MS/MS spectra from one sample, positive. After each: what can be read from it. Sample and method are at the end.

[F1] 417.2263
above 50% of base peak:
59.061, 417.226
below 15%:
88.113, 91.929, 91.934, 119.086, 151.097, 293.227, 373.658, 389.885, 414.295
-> By mass alone: 119.086 C9H11+, 88.113 C5H14N+, 59.061 C2H7N2+. Observed at 167 s.

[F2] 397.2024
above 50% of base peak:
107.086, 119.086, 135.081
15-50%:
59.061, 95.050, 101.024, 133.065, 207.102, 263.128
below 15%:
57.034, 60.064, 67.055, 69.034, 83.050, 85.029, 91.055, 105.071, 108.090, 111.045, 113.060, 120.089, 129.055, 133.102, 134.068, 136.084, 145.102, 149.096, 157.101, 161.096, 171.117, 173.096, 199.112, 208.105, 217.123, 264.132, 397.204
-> Likely formula C24H28O5 ([M+H]+, ion C24H29O5+). Observed at 168 s.

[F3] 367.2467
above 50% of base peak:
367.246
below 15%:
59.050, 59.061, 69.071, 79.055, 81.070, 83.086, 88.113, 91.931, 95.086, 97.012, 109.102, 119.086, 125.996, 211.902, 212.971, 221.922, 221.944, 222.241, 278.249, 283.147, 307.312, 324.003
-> Tentative composition C19H36NaO5+. This ion alone may not settle the call. Observed at 168 s.

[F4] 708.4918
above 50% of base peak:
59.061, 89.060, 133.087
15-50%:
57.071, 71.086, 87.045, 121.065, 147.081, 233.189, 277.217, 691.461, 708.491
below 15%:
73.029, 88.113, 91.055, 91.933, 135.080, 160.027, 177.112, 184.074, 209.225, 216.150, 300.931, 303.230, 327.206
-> Tentative composition C36H70NO12+. Observed at 168 s.
Structure candidates for C36H66O12 [M+NH4]+, most likely first: Octoxynol-11, CC(C)(C)CC(C)(C)c1ccc(OCCOCCOCCOCCOCCOCCOCCOCCOCCOCCOCCO)cc1: 0.44; CCCCCCCCc1ccc(OCCOCCOCCOCCOCCOCCOCCOCCOCCOCCOCCO)cc1: 0.04; none of these: 0.52

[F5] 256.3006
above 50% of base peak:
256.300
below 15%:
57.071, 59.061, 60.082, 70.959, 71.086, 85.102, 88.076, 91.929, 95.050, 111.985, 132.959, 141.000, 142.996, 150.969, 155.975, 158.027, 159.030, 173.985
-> The ion is C17H38N+. A better scan would help confirm this. Observed at 168 s.

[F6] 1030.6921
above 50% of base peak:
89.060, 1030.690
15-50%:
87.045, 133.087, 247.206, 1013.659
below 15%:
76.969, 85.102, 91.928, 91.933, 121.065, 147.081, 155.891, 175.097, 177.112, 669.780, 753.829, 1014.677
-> Tentatively CCCCCCCCCc1ccc(OCCOCCOCCOCCOCCOCCOCCOCCOCCOCCOCCOCCOCCOCCOCCOCCOCCOCCO)cc1 (C51H96O19, [M+NH4]+). Observed at 170 s.
Structure candidates for C51H96O19 [M+NH4]+, most likely first: CCCCCCCCCc1ccc(OCCOCCOCCOCCOCCOCCOCCOCCOCCOCCOCCOCCOCCOCCOCCOCCOCCOCCO)cc1: 0.66; none of these: 0.34

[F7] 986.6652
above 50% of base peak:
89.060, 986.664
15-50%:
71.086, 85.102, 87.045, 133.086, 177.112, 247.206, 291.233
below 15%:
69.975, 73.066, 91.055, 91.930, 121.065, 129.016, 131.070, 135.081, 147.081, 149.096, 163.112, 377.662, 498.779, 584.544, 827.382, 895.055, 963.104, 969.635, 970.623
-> Tentatively CCCCCCCCCc1ccc(OCCOCCOCCOCCOCCOCCOCCOCCOCCOCCOCCOCCOCCOCCOCCOCCOCCO)cc1 or a related isomer (C49H92O18, [M+NH4]+). Class: Phenol ethers. Observed at 171 s.
Structure candidates for C49H92O18 [M+NH4]+, most likely first: CCCCCCCCCc1ccc(OCCOCCOCCOCCOCCOCCOCCOCCOCCOCCOCCOCCOCCOCCOCCOCCOCCO)cc1: 0.37; CCCCCCC(C)(C)c1ccc(OCCOCCOCCOCCOCCOCCOCCOCCOCCOCCOCCOCCOCCOCCOCCOCCOCCO)cc1: 0.08; CCCCCC(C)(CC)c1ccc(OCCOCCOCCOCCOCCOCCOCCOCCOCCOCCOCCOCCOCCOCCOCCOCCOCCO)cc1: 0.07; none of these: 0.48

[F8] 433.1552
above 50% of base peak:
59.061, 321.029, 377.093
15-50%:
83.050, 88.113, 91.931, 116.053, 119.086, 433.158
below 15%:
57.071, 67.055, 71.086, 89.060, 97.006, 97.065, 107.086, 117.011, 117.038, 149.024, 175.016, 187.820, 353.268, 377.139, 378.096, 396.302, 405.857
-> Mass differences fit C4H8 to 377.093. By mass alone: 119.086 C9H11+, 88.113 C5H14N+, 59.061 C2H7N2+. Candidate ion formulas, none certain: C20H25N4O5S+ (score 0.08, explains 77%). Observed at 171 s.

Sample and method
Organism or sample type: Homo sapiens
MS platform: Q-Exactive
Study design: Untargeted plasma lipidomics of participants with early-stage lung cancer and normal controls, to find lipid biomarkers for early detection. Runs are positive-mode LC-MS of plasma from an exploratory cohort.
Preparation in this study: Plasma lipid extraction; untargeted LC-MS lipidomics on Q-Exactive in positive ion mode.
Material: plasma
Clinical group: early-stage lung cancer
Method: positive mode LC-MS, Q-Exactive
Project: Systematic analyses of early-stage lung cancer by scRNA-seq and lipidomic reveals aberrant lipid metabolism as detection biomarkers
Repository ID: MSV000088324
